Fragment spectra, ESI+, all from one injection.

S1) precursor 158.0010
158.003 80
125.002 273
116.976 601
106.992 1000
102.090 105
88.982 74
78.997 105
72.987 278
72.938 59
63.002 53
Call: Ranked ion formulas (unconfirmed): C4H4N3O2S+ (55% of fragment height). Elutes at 75 s.

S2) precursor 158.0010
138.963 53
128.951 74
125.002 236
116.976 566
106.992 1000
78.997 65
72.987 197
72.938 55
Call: Ranked ion formulas (unconfirmed): C4H4N3O2S+ (67% of fragment height). Elutes at 117 s.

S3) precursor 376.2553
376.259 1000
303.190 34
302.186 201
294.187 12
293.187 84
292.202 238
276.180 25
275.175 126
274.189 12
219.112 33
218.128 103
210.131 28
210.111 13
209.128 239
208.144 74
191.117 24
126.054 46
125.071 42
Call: [M+H]+ of C21H33N3O3, probably CC(C)(C)C(=O)Nc1cc(NC(=O)C(C)(C)C)cc(NC(=O)C(C)(C)C)c1. Class: Benzene and substituted derivatives. (p = 0.71). Elutes at 786 s.
Assigned peaks: 125.071 C6H9N2O+ | 126.054 C6H8NO2+ | 191.117 C11H15N2O+ | 208.144 C11H18N3O+ | 209.128 C11H17N2O2+ | 210.111 C11H16NO3+ | 218.128 C12H16N3O+ | 219.112 C12H15N2O2+ | 274.189 C16H24N3O+ | 275.175 C16H23N2O2+ (piece *c1cc(NC(=O)C(C)(C)C)cc(NC(=O)C(C)(C)C)c1) | 292.202 C16H26N3O2+ (piece *Nc1cc(NC(=O)C(C)(C)C)cc(NC(=O)C(C)(C)C)c1) | 294.187 C20H24NO+ | 302.186 C17H24N3O2+ | 376.259 C21H34N3O3+ (precursor)
Possible structures for C21H33N3O3 [M+H]+ (probability): CC(C)(C)C(=O)Nc1cc(NC(=O)C(C)(C)C)cc(NC(=O)C(C)(C)C)c1: 71% | other: 29%

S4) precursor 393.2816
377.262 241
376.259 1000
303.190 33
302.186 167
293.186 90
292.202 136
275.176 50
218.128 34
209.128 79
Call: [M+NH4]+ of C21H33N3O3; a weak lead is CC(C)(C)C(=O)Nc1cc(NC(=O)C(C)(C)C)cc(NC(=O)C(C)(C)C)c1 or something close to it. (p = 0.52). Elutes at 787 s.
Assigned peaks: 209.128 C11H17N2O2+ | 275.176 C16H23N2O2+ | 292.202 C16H26N3O2+ | 293.186 C16H25N2O3+ | 376.259 C21H34N3O3+
Possible structures for C21H33N3O3 [M+NH4]+ (probability): CC(C)(C)C(=O)Nc1cc(NC(=O)C(C)(C)C)cc(NC(=O)C(C)(C)C)c1: 39% | N-[3,5-bis(2-methylbutanoylamino)phenyl]-2-methylbutanamide, CCC(C)C(=O)Nc1cc(NC(=O)C(C)CC)cc(NC(=O)C(C)CC)c1: 5% | other: 56%

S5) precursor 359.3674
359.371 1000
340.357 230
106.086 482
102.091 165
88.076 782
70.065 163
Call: By mass alone: 106.086 C4H12NO2+, 88.076 C4H10NO+, 70.065 C4H8N+. Elutes at 930 s.

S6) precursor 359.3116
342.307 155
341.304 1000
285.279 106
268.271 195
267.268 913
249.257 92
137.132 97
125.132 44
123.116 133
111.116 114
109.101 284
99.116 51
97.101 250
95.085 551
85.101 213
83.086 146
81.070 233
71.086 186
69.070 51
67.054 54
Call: Likely the lipid MG 18:0 (C21H42O4, [M+H]+). (p = 0.78). Elutes at 1021 s.
Assigned peaks: 67.054 C5H7+ | 69.070 C5H9+ | 71.086 C5H11+ | 81.070 C6H9+ | 83.086 C6H11+ | 85.101 C6H13+ | 95.085 C7H11+ | 97.101 C7H13+ | 99.116 C7H15+ | 109.101 C8H13+ | 111.116 C8H15+ | 123.116 C9H15+ | 125.132 C9H17+ | 137.132 C10H17+ | 249.257 C18H33+ | 267.268 C18H35O+ | 285.279 C18H37O2+ | 341.304 C21H41O3+

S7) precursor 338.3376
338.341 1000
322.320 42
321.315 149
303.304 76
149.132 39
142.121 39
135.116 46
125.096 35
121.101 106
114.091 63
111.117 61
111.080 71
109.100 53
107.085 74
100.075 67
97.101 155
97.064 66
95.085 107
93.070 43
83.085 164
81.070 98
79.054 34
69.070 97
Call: Ion C22H44NO+, likely [M+H]+ of C22H43NO; structure open. (p = 0.94). Elutes at 1098 s.
Assigned peaks: 69.070 C5H9+ | 79.054 C6H7+ | 81.070 C6H9+ | 83.085 C6H11+ | 93.070 C7H9+ | 95.085 C7H11+ | 97.064 C6H9O+ | 97.101 C7H13+ | 100.075 C5H10NO+ | 107.085 C8H11+ | 109.100 C8H13+ | 111.080 C7H11O+ | 111.117 C8H15+ | 114.091 C6H12NO+ | 121.101 C9H13+ | 125.096 C8H13O+ | 135.116 C10H15+ | 142.121 C8H16NO+ | 149.132 C11H17+ | 303.304 C22H39+ | 321.315 C22H41O+ | 338.341 C22H44NO+ (precursor)

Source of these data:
Acquired on: impact
Run type: blank
Study: Burkholderia trimethoprim LB
MassIVE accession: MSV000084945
